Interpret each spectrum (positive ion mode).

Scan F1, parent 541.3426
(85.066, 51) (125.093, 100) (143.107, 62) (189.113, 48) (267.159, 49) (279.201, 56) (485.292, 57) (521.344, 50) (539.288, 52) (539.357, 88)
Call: Small ions: 143.107 C8H15O2+. No confident formula. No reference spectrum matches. Elutes at 318 s.

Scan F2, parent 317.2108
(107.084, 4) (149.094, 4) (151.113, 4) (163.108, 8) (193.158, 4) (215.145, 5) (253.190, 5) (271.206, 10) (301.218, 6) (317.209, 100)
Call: Composition C20H29O3+; not identified further. Elutes at 319 s.

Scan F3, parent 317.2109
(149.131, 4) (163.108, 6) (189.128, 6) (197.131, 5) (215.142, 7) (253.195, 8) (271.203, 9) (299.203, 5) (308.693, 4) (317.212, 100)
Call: Likely formula C20H28O3 ([M+H]+, ion C20H29O3+). Elutes at 320 s.

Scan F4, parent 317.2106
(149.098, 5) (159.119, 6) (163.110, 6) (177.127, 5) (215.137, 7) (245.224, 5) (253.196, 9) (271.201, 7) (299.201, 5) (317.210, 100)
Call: Composition C20H29O3+; not identified further. Elutes at 321 s.

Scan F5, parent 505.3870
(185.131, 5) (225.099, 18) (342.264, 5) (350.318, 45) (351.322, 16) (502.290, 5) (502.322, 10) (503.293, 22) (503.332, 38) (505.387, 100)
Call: Ion formula probably C31H53O5+. A better scan would help confirm this. Elutes at 322 s.

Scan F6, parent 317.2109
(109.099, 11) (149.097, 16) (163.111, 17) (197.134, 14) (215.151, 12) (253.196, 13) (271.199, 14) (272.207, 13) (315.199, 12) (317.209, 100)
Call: Composition C20H29O3+; not identified further. Elutes at 322 s.

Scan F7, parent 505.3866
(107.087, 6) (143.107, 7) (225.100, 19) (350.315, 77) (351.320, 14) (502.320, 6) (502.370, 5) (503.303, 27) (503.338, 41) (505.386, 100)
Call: Ion formula probably C31H53O5+. A better scan would help confirm this. Elutes at 323 s.

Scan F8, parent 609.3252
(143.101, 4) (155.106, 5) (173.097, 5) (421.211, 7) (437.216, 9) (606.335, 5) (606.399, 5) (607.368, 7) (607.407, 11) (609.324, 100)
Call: Ion formula probably C30H50NaO11+. This ion alone may not settle the call. Elutes at 324 s.
